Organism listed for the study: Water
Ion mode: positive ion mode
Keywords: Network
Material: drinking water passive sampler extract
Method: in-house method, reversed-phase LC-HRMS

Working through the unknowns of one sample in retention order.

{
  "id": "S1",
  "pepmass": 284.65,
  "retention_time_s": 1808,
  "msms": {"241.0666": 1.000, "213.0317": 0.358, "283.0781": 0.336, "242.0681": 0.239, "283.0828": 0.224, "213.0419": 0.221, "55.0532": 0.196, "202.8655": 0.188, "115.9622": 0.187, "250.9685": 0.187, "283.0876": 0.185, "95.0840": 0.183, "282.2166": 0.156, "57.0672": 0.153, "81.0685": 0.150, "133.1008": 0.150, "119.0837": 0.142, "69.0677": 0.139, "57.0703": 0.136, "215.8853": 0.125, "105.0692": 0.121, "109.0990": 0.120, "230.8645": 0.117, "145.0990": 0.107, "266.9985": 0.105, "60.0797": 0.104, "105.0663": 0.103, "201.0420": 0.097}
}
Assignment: Fragments with one fitting formula: 57.0703 C4H9+.

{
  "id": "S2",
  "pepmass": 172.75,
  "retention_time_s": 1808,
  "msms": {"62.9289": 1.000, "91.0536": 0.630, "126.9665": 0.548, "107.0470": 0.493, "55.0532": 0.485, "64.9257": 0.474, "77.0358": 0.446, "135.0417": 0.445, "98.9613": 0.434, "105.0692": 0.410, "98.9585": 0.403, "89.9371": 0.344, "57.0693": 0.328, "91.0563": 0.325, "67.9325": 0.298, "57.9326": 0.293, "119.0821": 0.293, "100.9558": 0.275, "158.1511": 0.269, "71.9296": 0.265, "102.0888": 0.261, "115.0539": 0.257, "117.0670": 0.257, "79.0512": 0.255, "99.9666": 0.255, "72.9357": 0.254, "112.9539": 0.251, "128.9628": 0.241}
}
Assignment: Not annotated.

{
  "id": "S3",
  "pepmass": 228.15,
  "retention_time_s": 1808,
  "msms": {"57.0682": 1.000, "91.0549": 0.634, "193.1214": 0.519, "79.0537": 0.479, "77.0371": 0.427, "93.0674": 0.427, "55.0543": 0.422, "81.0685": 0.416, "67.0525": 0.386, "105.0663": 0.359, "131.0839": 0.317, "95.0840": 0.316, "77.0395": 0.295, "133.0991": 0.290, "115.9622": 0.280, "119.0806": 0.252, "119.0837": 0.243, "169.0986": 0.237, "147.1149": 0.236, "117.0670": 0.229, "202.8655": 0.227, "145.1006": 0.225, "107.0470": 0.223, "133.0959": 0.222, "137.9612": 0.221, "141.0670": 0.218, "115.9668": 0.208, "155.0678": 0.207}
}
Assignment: Fragments with one fitting formula: 55.0543 C4H7+.

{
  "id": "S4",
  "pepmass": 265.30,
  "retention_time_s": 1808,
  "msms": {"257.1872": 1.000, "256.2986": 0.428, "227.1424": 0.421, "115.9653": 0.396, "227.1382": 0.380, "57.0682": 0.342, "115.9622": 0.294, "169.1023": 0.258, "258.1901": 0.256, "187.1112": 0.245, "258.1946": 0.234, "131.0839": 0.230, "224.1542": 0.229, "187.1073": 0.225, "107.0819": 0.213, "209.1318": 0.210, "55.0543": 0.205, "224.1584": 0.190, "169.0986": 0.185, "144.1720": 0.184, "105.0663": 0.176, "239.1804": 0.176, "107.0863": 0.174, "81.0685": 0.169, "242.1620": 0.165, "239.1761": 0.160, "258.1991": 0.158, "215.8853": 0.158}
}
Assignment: Fragments with one fitting formula: 55.0543 C4H7+.

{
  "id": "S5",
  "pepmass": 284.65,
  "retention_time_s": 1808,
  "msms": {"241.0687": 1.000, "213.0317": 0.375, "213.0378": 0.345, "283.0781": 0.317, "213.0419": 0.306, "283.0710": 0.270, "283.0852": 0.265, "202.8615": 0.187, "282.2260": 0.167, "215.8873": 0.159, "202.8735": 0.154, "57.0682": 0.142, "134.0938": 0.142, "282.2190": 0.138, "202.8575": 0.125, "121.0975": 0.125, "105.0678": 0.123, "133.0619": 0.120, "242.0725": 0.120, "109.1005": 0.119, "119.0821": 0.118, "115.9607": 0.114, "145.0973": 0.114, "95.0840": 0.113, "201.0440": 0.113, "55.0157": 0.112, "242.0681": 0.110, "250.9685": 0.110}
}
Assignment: Unknown.

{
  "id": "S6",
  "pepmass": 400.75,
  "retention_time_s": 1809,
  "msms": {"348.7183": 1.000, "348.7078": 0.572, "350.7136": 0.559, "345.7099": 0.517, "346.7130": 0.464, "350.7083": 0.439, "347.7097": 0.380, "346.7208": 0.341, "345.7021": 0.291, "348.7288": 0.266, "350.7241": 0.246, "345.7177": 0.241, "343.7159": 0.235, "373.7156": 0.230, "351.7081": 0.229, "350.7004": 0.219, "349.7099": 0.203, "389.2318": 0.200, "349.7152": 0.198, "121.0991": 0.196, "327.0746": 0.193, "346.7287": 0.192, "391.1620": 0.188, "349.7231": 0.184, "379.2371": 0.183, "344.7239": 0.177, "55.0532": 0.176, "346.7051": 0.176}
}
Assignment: Likely inorganic or metal-containing ion. Confidence 0.65.

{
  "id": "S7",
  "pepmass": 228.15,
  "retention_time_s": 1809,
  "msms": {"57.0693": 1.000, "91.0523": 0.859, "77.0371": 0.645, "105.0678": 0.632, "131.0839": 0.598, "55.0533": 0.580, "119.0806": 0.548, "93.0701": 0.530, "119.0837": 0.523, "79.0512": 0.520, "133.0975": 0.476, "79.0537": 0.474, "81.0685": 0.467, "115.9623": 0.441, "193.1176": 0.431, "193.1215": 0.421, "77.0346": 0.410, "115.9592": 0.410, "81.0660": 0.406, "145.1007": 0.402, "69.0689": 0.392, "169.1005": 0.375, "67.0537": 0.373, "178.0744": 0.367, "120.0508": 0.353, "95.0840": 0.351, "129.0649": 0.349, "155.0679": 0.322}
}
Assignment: Fragments with one fitting formula: 93.0701 C7H9+.

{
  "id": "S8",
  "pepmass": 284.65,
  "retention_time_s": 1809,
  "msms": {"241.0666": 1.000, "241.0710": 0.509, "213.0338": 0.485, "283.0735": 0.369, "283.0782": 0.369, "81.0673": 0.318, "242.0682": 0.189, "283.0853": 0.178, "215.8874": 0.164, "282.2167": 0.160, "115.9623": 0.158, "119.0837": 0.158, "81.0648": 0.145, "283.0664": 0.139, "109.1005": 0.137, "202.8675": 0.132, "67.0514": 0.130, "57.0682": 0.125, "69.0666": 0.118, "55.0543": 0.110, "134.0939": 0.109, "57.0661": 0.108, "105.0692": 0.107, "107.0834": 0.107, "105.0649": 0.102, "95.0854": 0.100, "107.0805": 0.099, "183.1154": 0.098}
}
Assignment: Fragments with one fitting formula: 55.0543 C4H7+.

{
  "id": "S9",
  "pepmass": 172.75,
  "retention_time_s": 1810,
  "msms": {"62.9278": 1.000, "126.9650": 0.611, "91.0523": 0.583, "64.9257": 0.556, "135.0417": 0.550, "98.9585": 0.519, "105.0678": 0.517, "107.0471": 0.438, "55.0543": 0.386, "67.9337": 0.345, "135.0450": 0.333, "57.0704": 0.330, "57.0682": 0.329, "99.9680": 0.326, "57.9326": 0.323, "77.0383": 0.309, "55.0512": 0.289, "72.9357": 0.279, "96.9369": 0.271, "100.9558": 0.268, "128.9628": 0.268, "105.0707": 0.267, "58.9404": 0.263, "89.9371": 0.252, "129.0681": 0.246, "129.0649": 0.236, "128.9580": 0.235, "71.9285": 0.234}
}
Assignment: No annotation.

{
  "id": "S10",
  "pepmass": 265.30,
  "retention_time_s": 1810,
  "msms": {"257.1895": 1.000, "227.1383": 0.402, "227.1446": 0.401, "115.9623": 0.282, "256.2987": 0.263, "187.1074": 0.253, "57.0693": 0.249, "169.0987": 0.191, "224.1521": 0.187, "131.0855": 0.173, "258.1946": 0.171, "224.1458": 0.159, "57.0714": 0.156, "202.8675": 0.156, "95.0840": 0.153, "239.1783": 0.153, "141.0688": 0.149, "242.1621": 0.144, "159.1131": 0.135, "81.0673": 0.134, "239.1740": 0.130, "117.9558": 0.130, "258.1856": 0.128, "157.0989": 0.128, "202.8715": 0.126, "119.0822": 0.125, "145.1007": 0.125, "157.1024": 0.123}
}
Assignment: Unassigned.

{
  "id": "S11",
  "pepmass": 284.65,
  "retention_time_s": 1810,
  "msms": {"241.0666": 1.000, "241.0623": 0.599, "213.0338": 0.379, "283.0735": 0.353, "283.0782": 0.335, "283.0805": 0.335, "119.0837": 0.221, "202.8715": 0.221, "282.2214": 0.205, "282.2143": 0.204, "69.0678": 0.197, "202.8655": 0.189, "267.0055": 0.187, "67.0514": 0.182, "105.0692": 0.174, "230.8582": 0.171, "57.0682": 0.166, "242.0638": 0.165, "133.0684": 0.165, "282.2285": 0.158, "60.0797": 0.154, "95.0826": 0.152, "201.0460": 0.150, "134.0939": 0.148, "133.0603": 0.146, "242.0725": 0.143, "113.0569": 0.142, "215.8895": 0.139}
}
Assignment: No annotation.

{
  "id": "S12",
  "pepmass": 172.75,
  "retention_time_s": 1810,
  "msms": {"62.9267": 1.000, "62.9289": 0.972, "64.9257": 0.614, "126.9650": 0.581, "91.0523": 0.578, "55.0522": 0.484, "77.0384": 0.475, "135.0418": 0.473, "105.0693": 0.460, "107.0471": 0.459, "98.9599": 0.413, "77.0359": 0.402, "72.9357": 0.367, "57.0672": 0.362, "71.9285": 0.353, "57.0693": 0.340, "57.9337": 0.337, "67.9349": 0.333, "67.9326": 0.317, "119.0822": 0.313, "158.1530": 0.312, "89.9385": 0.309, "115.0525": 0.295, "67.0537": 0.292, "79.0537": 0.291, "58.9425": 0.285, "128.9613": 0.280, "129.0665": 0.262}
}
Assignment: No annotation.

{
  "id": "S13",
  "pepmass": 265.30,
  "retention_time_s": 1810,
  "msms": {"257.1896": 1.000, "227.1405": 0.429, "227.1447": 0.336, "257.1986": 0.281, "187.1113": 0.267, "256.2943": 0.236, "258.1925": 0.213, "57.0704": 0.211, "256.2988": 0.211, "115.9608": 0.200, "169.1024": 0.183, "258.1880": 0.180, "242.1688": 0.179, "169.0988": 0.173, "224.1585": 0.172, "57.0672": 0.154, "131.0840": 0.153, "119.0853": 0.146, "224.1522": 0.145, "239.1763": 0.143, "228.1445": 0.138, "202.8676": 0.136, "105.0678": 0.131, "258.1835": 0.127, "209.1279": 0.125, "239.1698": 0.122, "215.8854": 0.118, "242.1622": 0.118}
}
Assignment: Fragments with one fitting formula: 57.0704 C4H9+.

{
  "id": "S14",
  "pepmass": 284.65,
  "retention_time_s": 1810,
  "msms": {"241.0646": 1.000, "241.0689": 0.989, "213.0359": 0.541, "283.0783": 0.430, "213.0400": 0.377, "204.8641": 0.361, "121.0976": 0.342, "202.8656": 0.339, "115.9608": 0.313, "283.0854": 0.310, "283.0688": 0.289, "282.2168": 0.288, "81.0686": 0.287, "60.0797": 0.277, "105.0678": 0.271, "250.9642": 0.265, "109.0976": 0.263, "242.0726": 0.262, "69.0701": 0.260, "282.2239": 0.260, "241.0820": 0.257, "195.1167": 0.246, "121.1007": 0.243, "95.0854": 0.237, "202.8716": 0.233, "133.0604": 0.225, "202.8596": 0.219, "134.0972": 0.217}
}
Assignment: Fragments with one fitting formula: 69.0701 C5H9+.

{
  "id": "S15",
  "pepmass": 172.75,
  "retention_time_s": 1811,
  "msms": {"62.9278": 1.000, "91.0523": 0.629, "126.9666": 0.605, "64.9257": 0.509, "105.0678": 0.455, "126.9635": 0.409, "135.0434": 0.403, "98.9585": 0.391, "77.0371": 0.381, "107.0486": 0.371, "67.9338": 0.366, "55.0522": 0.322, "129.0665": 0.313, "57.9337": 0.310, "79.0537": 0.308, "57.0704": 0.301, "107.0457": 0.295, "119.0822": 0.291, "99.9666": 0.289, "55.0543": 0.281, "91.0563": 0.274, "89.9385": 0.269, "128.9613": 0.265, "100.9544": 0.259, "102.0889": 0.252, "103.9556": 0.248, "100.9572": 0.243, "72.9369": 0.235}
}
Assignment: Unknown.
